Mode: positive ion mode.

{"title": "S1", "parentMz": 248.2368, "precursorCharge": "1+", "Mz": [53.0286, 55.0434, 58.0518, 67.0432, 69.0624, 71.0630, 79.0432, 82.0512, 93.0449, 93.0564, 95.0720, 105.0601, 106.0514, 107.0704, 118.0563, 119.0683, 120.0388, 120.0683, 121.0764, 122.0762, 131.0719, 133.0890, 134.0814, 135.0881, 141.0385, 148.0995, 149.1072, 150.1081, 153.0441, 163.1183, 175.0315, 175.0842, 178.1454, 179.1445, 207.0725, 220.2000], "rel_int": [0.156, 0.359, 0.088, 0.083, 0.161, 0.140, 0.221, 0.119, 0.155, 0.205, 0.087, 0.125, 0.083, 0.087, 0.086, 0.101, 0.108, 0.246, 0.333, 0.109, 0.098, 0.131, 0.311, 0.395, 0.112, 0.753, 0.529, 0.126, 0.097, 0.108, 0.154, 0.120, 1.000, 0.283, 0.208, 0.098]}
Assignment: Tentative composition C17H30N+. A better scan would help confirm this. Some main peaks are unassigned, so the spectrum may be mixed. It comes off at 144 s.

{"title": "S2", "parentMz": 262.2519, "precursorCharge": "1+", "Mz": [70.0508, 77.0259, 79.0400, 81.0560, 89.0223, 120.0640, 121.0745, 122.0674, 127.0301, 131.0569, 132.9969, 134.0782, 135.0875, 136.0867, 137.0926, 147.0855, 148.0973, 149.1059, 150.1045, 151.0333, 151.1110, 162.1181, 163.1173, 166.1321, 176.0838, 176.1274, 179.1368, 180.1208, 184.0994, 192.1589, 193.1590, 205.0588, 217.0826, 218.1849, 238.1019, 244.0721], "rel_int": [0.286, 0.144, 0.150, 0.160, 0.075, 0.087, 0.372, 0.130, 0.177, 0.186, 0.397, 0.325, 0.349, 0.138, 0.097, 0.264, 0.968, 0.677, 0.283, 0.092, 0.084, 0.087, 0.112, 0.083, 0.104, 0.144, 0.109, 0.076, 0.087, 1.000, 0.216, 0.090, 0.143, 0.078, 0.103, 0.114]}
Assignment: Not annotated. It comes off at 159 s.

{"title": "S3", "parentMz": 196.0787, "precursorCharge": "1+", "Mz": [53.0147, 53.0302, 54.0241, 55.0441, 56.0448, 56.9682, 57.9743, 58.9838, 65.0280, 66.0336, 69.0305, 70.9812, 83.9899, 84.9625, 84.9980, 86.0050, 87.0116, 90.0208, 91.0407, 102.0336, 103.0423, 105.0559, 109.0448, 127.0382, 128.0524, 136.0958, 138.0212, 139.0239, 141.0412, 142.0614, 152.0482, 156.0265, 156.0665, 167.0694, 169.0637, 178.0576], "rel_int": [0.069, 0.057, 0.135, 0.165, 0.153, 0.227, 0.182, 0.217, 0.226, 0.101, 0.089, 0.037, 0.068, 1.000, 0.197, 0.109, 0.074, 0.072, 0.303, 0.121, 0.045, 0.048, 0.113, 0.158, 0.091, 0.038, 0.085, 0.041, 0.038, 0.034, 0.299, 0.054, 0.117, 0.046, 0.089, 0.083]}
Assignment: Not annotated. It comes off at 142 s.

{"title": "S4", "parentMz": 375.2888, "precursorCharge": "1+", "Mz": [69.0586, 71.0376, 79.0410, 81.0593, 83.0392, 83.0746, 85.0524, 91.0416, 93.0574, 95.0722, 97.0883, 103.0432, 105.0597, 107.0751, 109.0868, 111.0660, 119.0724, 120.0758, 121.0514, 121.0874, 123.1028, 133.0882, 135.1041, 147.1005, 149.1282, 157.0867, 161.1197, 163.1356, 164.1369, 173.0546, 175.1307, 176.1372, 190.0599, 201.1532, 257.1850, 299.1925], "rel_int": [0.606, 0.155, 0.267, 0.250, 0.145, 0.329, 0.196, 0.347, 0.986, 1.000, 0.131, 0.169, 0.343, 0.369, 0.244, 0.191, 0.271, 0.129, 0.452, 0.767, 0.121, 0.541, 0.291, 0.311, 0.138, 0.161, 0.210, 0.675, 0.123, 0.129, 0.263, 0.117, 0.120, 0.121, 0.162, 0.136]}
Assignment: Small ions: 173.0546 C6H9N2O4+. It comes off at 149 s.

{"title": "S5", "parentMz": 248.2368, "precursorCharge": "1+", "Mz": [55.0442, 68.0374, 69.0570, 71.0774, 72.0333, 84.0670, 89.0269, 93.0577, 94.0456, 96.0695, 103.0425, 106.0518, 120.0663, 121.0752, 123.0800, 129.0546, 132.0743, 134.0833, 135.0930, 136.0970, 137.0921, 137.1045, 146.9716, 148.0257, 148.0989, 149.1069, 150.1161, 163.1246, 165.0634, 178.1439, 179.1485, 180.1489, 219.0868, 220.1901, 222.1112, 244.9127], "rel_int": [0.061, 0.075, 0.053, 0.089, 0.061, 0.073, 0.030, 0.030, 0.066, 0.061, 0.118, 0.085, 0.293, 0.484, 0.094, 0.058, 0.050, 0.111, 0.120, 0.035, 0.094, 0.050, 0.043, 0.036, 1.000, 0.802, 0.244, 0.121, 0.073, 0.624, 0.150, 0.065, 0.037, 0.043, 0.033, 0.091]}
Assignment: Composition C17H30N+; not identified further. A better scan would help confirm this. Some main peaks are unassigned, so the spectrum may be mixed. It comes off at 143 s.

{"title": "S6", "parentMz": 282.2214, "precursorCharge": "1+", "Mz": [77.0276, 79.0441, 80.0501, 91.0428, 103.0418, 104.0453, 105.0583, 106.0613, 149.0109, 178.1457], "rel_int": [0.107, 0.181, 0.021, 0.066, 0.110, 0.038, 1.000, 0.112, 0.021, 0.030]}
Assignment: Composition C20H28N+; not identified further. A better scan would help confirm this. (p = 0.96). It comes off at 148 s.

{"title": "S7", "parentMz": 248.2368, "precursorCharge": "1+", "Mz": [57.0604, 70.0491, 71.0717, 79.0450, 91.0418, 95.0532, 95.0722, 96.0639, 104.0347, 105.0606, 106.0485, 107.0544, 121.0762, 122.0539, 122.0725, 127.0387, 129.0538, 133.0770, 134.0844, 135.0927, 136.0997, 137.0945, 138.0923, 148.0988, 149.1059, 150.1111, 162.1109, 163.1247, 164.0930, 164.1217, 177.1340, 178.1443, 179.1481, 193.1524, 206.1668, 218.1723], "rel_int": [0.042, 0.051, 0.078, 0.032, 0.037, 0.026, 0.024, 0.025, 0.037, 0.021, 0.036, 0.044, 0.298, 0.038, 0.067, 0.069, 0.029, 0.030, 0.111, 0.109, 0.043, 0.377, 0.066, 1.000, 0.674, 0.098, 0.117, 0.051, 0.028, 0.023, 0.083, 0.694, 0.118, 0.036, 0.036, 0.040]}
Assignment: Composition C17H30N+; not identified further. A better scan would help confirm this. Some main peaks are unassigned, so the spectrum may be mixed. It comes off at 147 s.

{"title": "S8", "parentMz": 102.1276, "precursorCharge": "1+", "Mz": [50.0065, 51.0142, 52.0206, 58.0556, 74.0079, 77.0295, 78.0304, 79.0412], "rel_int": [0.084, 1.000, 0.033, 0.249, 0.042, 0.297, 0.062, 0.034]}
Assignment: Tentative composition C6H16N+. Some main peaks are unassigned, so the spectrum may be mixed. It comes off at 168 s.

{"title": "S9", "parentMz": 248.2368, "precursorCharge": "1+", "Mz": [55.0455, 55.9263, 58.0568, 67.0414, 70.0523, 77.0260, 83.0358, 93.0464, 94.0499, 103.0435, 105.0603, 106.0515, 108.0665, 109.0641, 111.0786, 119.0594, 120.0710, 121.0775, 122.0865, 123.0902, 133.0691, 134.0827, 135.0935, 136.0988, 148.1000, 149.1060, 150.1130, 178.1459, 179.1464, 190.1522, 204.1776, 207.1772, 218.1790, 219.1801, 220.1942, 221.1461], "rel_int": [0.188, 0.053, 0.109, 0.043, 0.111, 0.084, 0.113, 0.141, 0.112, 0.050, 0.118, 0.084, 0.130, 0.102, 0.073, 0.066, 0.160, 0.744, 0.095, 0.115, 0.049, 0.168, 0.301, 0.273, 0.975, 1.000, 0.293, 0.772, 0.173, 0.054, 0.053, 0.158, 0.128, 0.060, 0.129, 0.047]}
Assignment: Composition C17H30N+; not identified further. A better scan would help confirm this. Some main peaks are unassigned, so the spectrum may be mixed. It comes off at 152 s.

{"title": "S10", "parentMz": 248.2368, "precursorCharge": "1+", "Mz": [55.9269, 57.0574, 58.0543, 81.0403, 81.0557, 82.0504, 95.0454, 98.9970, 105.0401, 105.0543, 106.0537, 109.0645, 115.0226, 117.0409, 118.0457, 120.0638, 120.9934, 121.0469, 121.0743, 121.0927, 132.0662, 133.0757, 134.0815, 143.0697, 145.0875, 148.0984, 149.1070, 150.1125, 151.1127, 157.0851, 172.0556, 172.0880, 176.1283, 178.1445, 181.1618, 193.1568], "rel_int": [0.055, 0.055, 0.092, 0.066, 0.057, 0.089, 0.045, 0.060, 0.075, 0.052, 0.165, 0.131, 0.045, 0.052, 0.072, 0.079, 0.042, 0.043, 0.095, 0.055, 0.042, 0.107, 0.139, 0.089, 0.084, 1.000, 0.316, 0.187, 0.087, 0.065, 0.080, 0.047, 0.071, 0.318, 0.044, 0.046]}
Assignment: Composition C17H30N+; not identified further. A better scan would help confirm this. Some main peaks are unassigned, so the spectrum may be mixed. It comes off at 149 s.

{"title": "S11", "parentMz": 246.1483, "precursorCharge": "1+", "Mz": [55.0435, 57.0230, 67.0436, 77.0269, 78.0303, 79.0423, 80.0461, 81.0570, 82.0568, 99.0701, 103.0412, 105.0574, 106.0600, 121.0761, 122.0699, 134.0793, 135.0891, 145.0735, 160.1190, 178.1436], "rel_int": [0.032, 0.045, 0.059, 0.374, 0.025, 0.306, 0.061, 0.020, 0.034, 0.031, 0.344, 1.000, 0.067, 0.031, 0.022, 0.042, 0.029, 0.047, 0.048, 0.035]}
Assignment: Ion C15H20NO2+, likely [M+H]+ of C15H19NO2; structure open. A better scan would help confirm this. (p = 0.91). It comes off at 145 s.

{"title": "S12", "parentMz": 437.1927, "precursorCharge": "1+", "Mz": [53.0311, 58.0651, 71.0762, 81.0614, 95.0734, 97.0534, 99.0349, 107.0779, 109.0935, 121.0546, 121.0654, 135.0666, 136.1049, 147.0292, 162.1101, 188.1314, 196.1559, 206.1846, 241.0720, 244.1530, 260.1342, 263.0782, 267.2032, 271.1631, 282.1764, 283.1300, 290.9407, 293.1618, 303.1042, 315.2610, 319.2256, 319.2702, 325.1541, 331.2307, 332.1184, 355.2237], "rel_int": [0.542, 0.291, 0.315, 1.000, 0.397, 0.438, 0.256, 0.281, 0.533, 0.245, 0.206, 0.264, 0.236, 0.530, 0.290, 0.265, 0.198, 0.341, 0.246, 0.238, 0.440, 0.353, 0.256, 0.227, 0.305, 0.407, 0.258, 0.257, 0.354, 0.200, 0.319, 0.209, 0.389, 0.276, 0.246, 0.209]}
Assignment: Tentative composition C24H30NaO6+. A better scan would help confirm this. Some main peaks are unassigned, so the spectrum may be mixed. It comes off at 169 s.

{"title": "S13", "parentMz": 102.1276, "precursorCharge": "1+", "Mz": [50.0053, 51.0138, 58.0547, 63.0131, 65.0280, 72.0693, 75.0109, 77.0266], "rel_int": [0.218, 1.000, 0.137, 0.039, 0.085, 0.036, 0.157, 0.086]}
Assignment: Tentative composition C6H16N+. Some main peaks are unassigned, so the spectrum may be mixed. It comes off at 167 s.

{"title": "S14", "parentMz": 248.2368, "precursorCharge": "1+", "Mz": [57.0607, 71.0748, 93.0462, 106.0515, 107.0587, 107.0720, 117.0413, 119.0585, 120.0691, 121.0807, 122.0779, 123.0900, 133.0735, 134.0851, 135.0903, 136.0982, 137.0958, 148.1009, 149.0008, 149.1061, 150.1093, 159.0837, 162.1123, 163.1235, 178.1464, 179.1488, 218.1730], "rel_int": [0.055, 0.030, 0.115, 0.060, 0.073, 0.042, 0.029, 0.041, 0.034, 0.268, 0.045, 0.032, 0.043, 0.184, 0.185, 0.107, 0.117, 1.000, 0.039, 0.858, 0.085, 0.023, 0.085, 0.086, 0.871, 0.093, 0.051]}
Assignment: Composition C17H30N+; not identified further. A better scan would help confirm this. Some main peaks are unassigned, so the spectrum may be mixed. It comes off at 147 s.

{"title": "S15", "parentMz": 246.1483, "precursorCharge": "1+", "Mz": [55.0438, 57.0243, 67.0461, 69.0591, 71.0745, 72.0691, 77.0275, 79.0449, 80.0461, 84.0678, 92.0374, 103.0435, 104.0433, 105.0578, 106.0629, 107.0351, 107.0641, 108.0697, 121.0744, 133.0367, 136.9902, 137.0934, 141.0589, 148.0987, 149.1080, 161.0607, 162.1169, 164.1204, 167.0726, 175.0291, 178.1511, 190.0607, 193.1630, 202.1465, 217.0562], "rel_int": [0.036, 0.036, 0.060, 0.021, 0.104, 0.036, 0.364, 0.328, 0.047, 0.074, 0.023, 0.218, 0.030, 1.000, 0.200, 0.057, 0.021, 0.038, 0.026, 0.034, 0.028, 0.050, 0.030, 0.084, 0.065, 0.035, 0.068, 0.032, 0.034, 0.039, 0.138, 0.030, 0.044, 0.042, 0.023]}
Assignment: Composition C15H20NO2+; not identified further. A better scan would help confirm this. Some main peaks are unassigned, so the spectrum may be mixed. It comes off at 145 s.

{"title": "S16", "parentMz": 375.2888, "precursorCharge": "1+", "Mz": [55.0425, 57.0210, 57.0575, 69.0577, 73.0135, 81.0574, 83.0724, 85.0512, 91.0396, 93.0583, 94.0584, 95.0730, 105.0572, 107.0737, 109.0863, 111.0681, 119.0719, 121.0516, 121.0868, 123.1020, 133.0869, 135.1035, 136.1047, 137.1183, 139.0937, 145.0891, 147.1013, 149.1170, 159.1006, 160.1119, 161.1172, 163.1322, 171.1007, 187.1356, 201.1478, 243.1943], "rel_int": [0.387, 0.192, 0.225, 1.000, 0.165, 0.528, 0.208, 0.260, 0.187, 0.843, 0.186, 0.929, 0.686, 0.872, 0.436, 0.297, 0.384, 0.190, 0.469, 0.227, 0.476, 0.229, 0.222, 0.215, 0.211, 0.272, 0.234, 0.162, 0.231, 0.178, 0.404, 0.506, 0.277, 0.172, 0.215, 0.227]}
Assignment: Small ions: 163.1322 C8H19O3+, 160.1119 C11H14N+, 149.1170 C7H17O3+. It comes off at 160 s.

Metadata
Organism listed for the study: Marine sponges, algae and tunicates
Study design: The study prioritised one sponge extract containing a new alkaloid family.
Extract: n-BuOH partition of EtOH extract
Method: UPLC-QTOF MS/MS, Agilent 6545
Material: marine sponge n-BuOH extract
Project: Marine Specimens Lab
